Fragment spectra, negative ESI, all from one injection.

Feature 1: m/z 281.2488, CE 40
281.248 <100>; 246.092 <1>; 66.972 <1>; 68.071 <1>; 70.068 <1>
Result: Best ion formula, uncertain: C18H33O2-. Observed at 14.8 min.

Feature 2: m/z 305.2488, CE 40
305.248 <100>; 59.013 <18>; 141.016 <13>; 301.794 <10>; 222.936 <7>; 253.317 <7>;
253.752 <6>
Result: Best ion formula, uncertain: C20H33O2-. Observed at 14.9 min.

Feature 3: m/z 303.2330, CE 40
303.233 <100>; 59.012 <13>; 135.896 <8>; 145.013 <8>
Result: Ion formula C20H31O2-; adduct and structure open. This scan alone may not settle the call. Observed at 14.9 min.

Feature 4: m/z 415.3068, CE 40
59.013 <100> (C2H3O2-); 301.805 <38>; 53.065 <28>; 79.914 <27>
Result: Best ion formula, uncertain: C23H43O6-. This scan alone may not settle the call. Observed at 14.9 min.

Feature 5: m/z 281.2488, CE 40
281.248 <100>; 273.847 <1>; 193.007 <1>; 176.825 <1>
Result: Best ion formula, uncertain: C18H33O2-. Observed at 14.9 min.

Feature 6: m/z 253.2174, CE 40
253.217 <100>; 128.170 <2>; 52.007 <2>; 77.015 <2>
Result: Best ion formula, uncertain: C16H29O2-. This scan alone may not settle the call. Observed at 14.9 min.

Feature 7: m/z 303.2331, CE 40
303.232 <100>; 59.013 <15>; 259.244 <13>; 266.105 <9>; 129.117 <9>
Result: Ion formula C20H31O2-; adduct and structure open. This scan alone may not settle the call. Observed at 14.9 min.

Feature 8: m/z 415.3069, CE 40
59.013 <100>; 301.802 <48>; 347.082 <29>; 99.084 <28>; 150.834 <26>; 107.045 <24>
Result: Best ion formula, uncertain: C23H43O6-. This scan alone may not settle the call. Some main peaks are unassigned, so the spectrum may be mixed. Observed at 15.0 min.

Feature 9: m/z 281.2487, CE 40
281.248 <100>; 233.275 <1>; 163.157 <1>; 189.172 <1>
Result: Best ion formula, uncertain: C18H33O2-. This scan alone may not settle the call. Observed at 15.0 min.

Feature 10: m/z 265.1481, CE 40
96.959 <100> (HO4S-); 265.147 <94> (precursor); 259.276 <8>; 103.115 <8>
Result: Best ion formula, uncertain: C12H25O4S-. Observed at 15.0 min.
Chance of each structure for C12H26O4S [M-H]-: 0.28 Dodecyl sulfate, CCCCCCCCCCCCOS(=O)(=O)O; 0.72 something else

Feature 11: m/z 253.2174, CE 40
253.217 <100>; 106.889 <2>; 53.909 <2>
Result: Best ion formula, uncertain: C16H29O2-. This scan alone may not settle the call. Observed at 15.0 min.

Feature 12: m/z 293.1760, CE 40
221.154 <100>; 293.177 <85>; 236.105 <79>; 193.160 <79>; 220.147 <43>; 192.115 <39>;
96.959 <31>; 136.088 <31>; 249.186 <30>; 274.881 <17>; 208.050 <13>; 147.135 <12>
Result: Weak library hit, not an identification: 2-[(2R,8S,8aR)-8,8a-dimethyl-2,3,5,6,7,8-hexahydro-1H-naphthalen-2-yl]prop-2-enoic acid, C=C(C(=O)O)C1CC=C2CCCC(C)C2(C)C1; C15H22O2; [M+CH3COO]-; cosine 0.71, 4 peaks. Candidate ion formulas, none certain: C17H25O4- 0.88. Under C17H25O4-: fragments: 249.186 C16H25O2-, 221.154 C14H21O2-, 193.160 C13H21O-. Losses from the precursor: CO2 to 249.186. Observed at 15.0 min.

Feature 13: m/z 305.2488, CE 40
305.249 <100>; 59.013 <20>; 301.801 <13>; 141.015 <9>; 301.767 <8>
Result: Best ion formula, uncertain: C20H33O2-. Observed at 15.0 min.

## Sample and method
Organism or sample type: Homo sapiens
Instrument: Thermo Q Exactive HF hybrid Orbitrap
Study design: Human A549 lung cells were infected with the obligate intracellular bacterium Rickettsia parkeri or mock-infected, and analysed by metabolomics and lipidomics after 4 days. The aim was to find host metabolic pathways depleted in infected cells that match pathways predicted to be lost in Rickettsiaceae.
Strain: A549
Time: 4 days
Material: A549 cells
Treatment: mock infection (DMEM only)
Project: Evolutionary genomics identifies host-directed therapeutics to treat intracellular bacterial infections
